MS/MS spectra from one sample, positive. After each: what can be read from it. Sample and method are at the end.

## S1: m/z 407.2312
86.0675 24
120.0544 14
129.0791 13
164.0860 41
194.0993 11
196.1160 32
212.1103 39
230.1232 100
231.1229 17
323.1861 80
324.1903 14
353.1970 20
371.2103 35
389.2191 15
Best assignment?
Neutral losses: H2O to 389.2191, 2 H2O to 371.2103. Retention 102 s.

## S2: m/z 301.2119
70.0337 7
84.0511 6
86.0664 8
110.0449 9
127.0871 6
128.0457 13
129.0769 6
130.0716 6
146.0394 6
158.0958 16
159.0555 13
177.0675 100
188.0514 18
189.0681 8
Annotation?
Fragments with one fitting formula: 127.0871 C6H11N2O+. Retention 125 s.

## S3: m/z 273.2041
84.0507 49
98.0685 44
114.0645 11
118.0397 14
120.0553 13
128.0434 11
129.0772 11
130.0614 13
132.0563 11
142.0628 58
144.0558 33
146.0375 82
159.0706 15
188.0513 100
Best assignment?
Unknown. Retention 100 s.

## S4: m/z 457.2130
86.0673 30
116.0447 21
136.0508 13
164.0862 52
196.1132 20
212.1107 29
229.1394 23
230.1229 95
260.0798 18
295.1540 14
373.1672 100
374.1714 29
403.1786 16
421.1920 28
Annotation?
Neutral losses: 2 H2O to 421.1920, 3 H2O to 403.1786. Retention 71 s.

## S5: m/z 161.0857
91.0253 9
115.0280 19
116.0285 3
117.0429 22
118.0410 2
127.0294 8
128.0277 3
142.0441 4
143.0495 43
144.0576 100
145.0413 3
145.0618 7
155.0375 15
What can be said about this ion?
Probably not a sample metabolite as such: calcium adduct ion, CaC6H17O2+. (p = 0.61). Retention 79 s.

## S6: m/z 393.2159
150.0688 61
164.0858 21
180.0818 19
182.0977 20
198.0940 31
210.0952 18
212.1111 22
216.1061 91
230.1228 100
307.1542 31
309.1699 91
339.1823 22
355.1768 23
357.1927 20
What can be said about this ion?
Neutral losses: 2 H2O to 357.1927, 3 H2O to 339.1823. Retention 80 s.

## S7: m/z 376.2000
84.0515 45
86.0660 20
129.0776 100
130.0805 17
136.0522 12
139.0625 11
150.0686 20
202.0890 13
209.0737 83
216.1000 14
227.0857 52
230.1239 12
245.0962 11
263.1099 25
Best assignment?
No annotation. Retention 89 s.

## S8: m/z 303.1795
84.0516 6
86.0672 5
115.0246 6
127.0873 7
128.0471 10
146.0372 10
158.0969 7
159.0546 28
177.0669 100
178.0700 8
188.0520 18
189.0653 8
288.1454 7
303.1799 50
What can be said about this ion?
Fragments with one fitting formula: 127.0873 C6H11N2O+. Retention 118 s.

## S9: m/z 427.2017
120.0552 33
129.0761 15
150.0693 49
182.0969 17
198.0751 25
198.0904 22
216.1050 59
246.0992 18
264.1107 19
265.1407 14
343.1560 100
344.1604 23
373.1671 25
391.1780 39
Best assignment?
Neutral losses: 2 H2O to 391.1780. Fragments with one fitting formula: 120.0552 C6H6N3+. Ranked ion formulas (unconfirmed): C19H31N4O5S+ (score 0.21, explains 89%). Retention 94 s.

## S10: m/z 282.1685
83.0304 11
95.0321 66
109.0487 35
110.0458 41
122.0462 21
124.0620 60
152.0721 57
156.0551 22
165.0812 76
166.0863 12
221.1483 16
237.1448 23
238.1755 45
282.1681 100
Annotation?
Fragments with one fitting formula: 109.0487 C3H9O4+. Retention 91 s.

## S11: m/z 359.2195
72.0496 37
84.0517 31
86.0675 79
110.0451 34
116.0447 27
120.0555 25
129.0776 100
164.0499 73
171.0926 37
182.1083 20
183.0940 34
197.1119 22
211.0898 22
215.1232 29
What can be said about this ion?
Fragments with one fitting formula: 120.0555 C6H6N3+. Retention 126 s.

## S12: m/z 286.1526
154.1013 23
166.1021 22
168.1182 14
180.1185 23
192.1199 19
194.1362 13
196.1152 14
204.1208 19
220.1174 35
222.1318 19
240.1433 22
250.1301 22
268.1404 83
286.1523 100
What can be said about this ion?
Neutral losses: H2O to 268.1404, 2 H2O to 250.1301. Retention 129 s.

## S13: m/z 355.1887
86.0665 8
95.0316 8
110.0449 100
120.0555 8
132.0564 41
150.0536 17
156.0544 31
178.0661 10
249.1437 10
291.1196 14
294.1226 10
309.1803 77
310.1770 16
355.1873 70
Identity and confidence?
Fragments with one fitting formula: 120.0555 C6H6N3+. Ranked ion formulas (unconfirmed): C17H27N2O6+ (score 0.14, explains 62%). Retention 63 s.

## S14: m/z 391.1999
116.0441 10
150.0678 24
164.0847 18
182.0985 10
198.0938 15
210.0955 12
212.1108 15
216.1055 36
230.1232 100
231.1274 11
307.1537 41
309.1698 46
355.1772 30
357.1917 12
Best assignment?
Neutral losses: 2 H2O to 355.1772. Retention 95 s.

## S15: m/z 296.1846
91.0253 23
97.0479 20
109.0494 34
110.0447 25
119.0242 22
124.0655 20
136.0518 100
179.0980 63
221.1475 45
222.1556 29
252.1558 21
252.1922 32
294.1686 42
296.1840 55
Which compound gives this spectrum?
Fragments with one fitting formula: 109.0494 C3H9O4+. Retention 101 s.

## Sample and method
Species: Cortinarius californicus
MS platform: impact HD
Setting: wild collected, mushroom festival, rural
Extract: methanol
Material: mushroom fruiting body tissue
Data set: Mount Pisgah Mushrooms 2019 Samples
